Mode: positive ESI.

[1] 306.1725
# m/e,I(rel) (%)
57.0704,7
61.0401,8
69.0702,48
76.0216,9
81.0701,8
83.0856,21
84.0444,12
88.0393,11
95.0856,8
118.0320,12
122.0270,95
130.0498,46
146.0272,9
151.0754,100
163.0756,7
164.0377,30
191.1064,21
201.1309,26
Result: Formula candidates: C14H28NO4S+ (score 0.74, explains 91%). The first would be C14H27NO4S as [M+H]+. Under C14H28NO4S+: peaks explained: 201.1309 C11H21OS+, 191.1064 C12H15O2+, 164.0377 C5H10NO3S+, 163.0756 C10H11O2+, 151.0754 C9H11O2+, 146.0272 C5H8NO2S+, 130.0498 C5H8NO3+, 122.0270 C3H8NO2S+, 118.0320 C4H8NOS+, 95.0856 C7H11+, 88.0393 C3H6NO2+, 84.0444 C4H6NO+, 83.0856 C6H11+, 81.0701 C6H9+, 76.0216 C2H6NS+, 69.0702 C5H9+, 57.0704 C4H9+. Eluted at 4.3 min.

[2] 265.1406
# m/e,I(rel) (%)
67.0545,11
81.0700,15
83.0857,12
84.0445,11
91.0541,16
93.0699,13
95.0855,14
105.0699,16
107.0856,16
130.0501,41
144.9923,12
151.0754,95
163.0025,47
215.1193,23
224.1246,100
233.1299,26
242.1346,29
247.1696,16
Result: Best ion formula, uncertain: C13H22NaO4+. Another ion of the same compound would help confirm this. Much of the strong signal is not assigned to this ion. Eluted at 4.3 min.

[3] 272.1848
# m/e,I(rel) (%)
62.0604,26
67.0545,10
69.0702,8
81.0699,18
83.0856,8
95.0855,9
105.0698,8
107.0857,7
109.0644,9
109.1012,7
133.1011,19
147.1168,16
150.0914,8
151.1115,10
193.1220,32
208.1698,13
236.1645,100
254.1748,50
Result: A weak lead: NAE 12:2;O2, C14H25NO4, [M+H]+. Confidence 0.52. Eluted at 4.3 min.
Fragment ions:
62.0604 C2H8NO+
67.0545 C5H7+
69.0702 C5H9+
81.0699 C6H9+
83.0856 C6H11+
95.0855 C7H11+
105.0698 C8H9+
107.0857 C8H11+
109.0644 C7H9O+
109.1012 C8H13+
133.1011 C10H13+
147.1168 C11H15+
151.1115 C10H15O+
193.1220 C12H17O2+
208.1698 C13H22NO+
236.1645 C14H22NO2+
254.1748 C14H24NO3+

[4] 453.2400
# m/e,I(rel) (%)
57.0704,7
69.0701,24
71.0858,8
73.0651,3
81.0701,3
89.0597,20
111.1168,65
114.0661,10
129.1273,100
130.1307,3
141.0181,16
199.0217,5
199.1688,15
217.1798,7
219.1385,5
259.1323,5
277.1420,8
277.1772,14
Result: Fragments with one fitting formula: 129.1273 C8H17O+, 114.0661 C4H8N3O+, 111.1168 C8H15+, 89.0597 C4H9O2+, 71.0858 C5H11+, 69.0701 C5H9+, 57.0704 C4H9+. Eluted at 4.3 min.

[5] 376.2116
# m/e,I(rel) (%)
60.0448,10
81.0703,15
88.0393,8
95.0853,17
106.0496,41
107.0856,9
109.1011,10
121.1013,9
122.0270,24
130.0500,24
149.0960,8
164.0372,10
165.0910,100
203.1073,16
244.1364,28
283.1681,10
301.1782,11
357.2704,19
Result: Best ion formula, uncertain: C21H30NO5+. Confidence 0.58. Eluted at 4.4 min.
Fragment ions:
60.0448 C2H6NO+
81.0703 C6H9+
88.0393 C3H6NO2+
95.0853 C7H11+
106.0496 C3H8NO3+
107.0856 C8H11+
109.1011 C8H13+
121.1013 C9H13+
130.0500 C5H8NO3+
149.0960 C10H13O+
165.0910 C10H13O2+
203.1073 C13H15O2+
283.1681 C19H23O2+

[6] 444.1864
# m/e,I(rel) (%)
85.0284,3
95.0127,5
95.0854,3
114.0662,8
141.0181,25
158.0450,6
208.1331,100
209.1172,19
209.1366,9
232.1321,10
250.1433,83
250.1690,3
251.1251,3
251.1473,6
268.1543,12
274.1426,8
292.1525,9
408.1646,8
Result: Ion C20H30NO10+, likely [M+H]+ of C20H29NO10; structure open. Confidence 0.80. Eluted at 4.4 min.
Fragment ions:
95.0127 C5H3O2+
141.0181 C6H5O4+
158.0450 C6H8NO4+
208.1331 C12H18NO2+
209.1172 C12H17O3+
232.1321 C14H18NO2+
250.1433 C14H20NO3+
268.1543 C14H22NO4+
274.1426 C16H20NO3+
408.1646 C20H26NO8+

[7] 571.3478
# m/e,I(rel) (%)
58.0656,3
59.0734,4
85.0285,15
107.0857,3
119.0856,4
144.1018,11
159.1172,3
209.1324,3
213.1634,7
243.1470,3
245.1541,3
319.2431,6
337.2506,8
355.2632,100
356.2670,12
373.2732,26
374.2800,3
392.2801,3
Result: Ion C30H51O10+, likely [M+H]+ of C30H50O10; structure open. Much of the strong signal is not assigned to this ion. Eluted at 4.4 min.

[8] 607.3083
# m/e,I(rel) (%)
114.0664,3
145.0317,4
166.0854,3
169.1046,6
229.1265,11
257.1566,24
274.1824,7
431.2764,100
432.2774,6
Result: Likely Cholic acid glucuronide, CC(CCC(=O)O)C1CCC2C3C(O)CC4CC(OC5OC(C(=O)O)C(O)C(O)C5O)CCC4(C)C3CC(O)C12C or a close isomer (C30H48O11, [M+Na]+). Class: Steroids and steroid derivatives. This scan alone may not settle the call. Confidence 0.75. Eluted at 4.5 min.
Fragment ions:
431.2764 C24H40NaO5+

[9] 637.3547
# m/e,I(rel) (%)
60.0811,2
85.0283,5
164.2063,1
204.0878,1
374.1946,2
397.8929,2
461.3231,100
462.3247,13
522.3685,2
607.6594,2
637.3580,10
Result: Best ion formula, uncertain: C32H54NaO11+. Class: Steroids and steroid derivatives. Confidence 0.70. Eluted at 4.5 min.
Fragment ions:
85.0283 C4H5O2+
461.3231 C26H46NaO5+
637.3580 precursor

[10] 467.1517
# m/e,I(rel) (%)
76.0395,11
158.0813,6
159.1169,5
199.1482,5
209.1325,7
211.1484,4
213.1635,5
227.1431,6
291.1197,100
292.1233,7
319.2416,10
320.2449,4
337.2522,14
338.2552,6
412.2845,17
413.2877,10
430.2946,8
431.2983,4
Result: Ion C20H28NaO11+, likely [M+Na]+ of C20H28O11; structure open. Confidence 0.83. Eluted at 4.5 min.
Chance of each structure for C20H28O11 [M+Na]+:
CC12CCC(C(=O)OC3OC(C(=O)O)C(O)C(O)C3O)C(CCC(=O)O)C1CCC2=O: 0.24
other: 0.76
Fragment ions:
159.1169 C12H15+
199.1482 C15H19+
209.1325 C16H17+
213.1635 C16H21+
227.1431 C16H19O+
291.1197 C14H20NaO5+

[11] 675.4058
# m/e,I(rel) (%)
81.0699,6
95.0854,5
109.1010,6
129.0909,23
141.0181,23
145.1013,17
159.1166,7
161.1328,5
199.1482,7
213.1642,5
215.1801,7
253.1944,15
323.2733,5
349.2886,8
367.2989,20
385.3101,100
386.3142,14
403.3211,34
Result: Fragments with one fitting formula: 161.1328 C12H17+, 159.1166 C12H15+, 145.1013 C11H13+, 129.0909 C7H13O2+, 109.1010 C8H13+, 81.0699 C6H9+. Formula candidates: C33H59N2O12+ (score 0.17, explains 97%). Eluted at 4.5 min.

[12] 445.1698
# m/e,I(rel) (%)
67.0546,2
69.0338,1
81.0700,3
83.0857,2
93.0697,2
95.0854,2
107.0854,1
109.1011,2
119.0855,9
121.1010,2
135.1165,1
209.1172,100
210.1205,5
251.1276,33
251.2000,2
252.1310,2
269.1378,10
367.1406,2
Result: Ion C20H29O11+, likely [M+H]+ of C20H28O11; structure open. Confidence 0.89. Eluted at 4.5 min.
Chance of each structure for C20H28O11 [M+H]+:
CCCCCc1oc(CCC(=O)OC2OC(C(=O)O)C(O)C(O)C2O)c(C(=O)O)c1C (in silico): 0.11
other: 0.89
Fragment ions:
119.0855 C9H11+
209.1172 C12H17O3+
251.1276 C14H19O4+
269.1378 C14H21O5+

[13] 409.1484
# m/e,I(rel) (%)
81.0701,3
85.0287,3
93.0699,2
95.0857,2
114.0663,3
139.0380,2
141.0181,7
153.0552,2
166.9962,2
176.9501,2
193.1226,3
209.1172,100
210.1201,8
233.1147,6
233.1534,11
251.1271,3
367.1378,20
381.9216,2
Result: Best ion formula, uncertain: C20H25O9+. Another ion of the same compound would help confirm this. Confidence 0.69. Eluted at 4.6 min.
Fragment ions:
141.0181 C6H5O4+
209.1172 C12H17O3+
233.1534 C15H21O2+
367.1378 C18H23O8+

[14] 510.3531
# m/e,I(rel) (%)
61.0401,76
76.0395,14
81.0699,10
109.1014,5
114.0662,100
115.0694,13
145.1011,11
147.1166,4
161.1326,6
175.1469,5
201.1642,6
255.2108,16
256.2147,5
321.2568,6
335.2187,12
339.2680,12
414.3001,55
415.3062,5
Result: Best ion formula, uncertain: C27H48N3O6+. Another ion of the same compound would help confirm this. Confidence 0.79. Eluted at 4.6 min.
Fragment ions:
76.0395 C2H6NO2+
81.0699 C6H9+
109.1014 C8H13+
114.0662 C4H8N3O+
145.1011 C11H13+
147.1166 C11H15+
161.1326 C12H17+
201.1642 C15H21+
255.2108 C19H27+
321.2568 C24H33+
335.2187 C15H31N2O6+
339.2680 C24H35O+
414.3001 C26H40NO3+

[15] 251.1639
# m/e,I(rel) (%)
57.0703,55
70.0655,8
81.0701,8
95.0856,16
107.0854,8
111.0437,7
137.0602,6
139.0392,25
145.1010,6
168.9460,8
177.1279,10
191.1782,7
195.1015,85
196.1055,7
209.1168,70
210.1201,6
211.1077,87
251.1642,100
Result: Best ion formula, uncertain: C15H23O3+. May be an in-source fragment. Confidence 0.51. Eluted at 4.6 min.
Fragment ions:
57.0703 C4H9+
81.0701 C6H9+
95.0856 C7H11+
107.0854 C8H11+
111.0437 C6H7O2+
137.0602 C8H9O2+
139.0392 C7H7O3+
145.1010 C11H13+
177.1279 C12H17O+
195.1015 C11H15O3+
209.1168 C12H17O3+
251.1642 precursor

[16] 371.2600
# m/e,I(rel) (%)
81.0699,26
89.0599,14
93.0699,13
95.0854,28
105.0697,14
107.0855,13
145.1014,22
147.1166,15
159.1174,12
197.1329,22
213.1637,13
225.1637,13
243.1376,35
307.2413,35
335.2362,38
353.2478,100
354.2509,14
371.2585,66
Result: Ion C24H35O3+, likely [M+H-2H2O]+ of C24H38O5; structure open. Confidence 0.75. Eluted at 4.6 min.
Chance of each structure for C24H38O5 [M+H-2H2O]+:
CC(CCC(=O)O)C1CCC2C3C(=CC(O)C12C)C1(C)CCC(O)CC1CC3O: 0.12
CC(CCC(=O)O)C1CCC2C3C(=O)C(O)C4CC(O)CCC4(C)C3CCC12C: 0.10
CC(CCC(=O)O)C1CCC2C3C(O)C=C4CC(O)CCC4(C)C3C(O)CC12C: 0.03
other: 0.75
Fragment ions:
81.0699 C6H9+
93.0699 C7H9+
95.0854 C7H11+
105.0697 C8H9+
107.0855 C8H11+
145.1014 C11H13+
147.1166 C11H15+
159.1174 C12H15+
197.1329 C15H17+
213.1637 C16H21+
225.1637 C17H21+
243.1376 C16H19O2+
307.2413 C23H31+
335.2362 C24H31O+
353.2478 C24H33O2+
371.2585 precursor

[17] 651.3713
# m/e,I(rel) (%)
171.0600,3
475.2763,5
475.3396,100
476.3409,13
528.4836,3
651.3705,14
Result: Best ion formula, uncertain: C33H56NaO11+. Confidence 0.74. Eluted at 4.6 min.
Fragment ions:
475.3396 C27H48NaO5+
651.3705 precursor

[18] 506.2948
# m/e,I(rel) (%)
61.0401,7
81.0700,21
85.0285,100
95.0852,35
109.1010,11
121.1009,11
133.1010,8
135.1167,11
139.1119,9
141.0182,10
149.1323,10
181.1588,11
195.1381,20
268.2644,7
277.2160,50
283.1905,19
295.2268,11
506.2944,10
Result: Ion C24H44NO10+, likely [M+NH4]+ of C24H40O10; structure open. This scan alone may not settle the call. Confidence 0.87. Eluted at 4.7 min.
Fragment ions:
81.0700 C6H9+
85.0285 C4H5O2+
95.0852 C7H11+
109.1010 C8H13+
121.1009 C9H13+
133.1010 C10H13+
135.1167 C10H15+
139.1119 C9H15O+
141.0182 C6H5O4+
149.1323 C11H17+
181.1588 C12H21O+
195.1381 C12H19O2+
268.2644 C17H34NO+
277.2160 C18H29O2+
283.1905 C16H27O4+
295.2268 C18H31O3+
506.2944 precursor

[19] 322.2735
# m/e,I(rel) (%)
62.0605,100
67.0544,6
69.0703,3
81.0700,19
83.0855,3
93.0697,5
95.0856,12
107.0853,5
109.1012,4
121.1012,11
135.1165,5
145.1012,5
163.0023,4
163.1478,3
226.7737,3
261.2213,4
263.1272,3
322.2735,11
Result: A weak lead: NAE 18:3, C20H35NO2, [M+H]+. Confidence 0.95. Eluted at 4.7 min.
Fragment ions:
62.0605 C2H8NO+
67.0544 C5H7+
81.0700 C6H9+
93.0697 C7H9+
95.0856 C7H11+
107.0853 C8H11+
109.1012 C8H13+
121.1012 C9H13+
135.1165 C10H15+
145.1012 C11H13+
261.2213 C18H29O+
322.2735 precursor

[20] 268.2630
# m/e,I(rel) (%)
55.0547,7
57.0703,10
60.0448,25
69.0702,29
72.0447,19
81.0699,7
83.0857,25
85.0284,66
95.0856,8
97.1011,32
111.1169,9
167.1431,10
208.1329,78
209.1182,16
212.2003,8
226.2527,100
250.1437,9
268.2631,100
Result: Best ion formula, uncertain: C17H34NO+. Confidence 0.83. Eluted at 4.7 min.
Fragment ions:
55.0547 C4H7+
57.0703 C4H9+
60.0448 C2H6NO+
69.0702 C5H9+
72.0447 C3H6NO+
81.0699 C6H9+
83.0857 C6H11+
95.0856 C7H11+
97.1011 C7H13+
111.1169 C8H15+
167.1431 C11H19O+
212.2003 C13H26NO+
226.2527 C15H32N+
268.2631 precursor

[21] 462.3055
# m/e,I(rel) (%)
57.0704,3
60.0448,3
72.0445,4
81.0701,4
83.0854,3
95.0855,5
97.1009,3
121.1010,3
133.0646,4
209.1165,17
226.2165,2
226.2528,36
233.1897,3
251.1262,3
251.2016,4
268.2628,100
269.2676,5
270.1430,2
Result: Formula candidates: C23H44NO8+ (score 0.71, explains 82%). Under C23H44NO8+: fragment formulas: 268.2628 C17H34NO+, 226.2528 C15H32N+, 209.1165 C12H17O3+, 133.0646 C9H9O+, 95.0855 C7H11+, 81.0701 C6H9+. Eluted at 4.7 min.

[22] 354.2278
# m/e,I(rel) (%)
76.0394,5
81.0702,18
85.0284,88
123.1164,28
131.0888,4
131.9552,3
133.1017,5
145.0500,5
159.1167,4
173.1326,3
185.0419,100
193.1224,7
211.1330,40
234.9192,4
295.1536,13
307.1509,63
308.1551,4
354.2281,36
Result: Best ion formula, uncertain: C19H32NO5+. Confidence 0.61. Eluted at 4.7 min.
Fragment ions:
76.0394 C2H6NO2+
81.0702 C6H9+
85.0284 C4H5O2+
123.1164 C9H15+
133.1017 C10H13+
145.0500 C6H9O4+
159.1167 C12H15+
193.1224 C12H17O2+
211.1330 C12H19O3+
295.1536 C16H23O5+
354.2281 precursor

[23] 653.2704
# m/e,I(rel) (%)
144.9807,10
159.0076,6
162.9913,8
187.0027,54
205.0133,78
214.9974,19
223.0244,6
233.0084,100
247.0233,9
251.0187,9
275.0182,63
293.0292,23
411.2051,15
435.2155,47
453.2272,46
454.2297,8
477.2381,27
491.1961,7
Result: Precursor loses C6H8O6 to 477.2381. Formula candidates: C34H41N2O11+ (score 0.09, explains 93%). Eluted at 4.8 min.

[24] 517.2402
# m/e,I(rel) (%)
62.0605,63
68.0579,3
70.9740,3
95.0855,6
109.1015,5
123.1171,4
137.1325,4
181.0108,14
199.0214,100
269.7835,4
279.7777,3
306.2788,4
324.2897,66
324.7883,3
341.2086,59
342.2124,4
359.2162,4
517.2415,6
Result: Ion C26H38NaO9+, likely [M+Na]+ of C26H38O9; structure open. Confidence 0.89. Eluted at 4.8 min.
Fragment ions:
95.0855 C7H11+
109.1015 C8H13+
181.0108 C6H6NaO5+
199.0214 C6H8NaO6+
341.2086 C20H30NaO3+
517.2415 precursor

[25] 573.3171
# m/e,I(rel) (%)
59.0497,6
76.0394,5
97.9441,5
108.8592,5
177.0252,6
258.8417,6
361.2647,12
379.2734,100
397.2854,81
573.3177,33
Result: Best ion formula, uncertain: C31H45N2O8+. Confidence 0.70. Eluted at 4.8 min.
Fragment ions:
59.0497 C3H7O+
76.0394 C2H6NO2+
361.2647 C25H33N2+
379.2734 C25H35N2O+
397.2854 C25H37N2O2+
573.3177 precursor

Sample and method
Organism: Homo sapiens
Instrument: Q Exactive
Preparation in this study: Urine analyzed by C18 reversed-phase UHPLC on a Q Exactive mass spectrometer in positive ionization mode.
Run details: material: urine; method: C18 RP-UHPLC positive mode, Q Exactive; clinical group: healthy
Project: SEED Grants - - Urine
Tags: GNPS, Urine, SEED Grants, Metabolomics
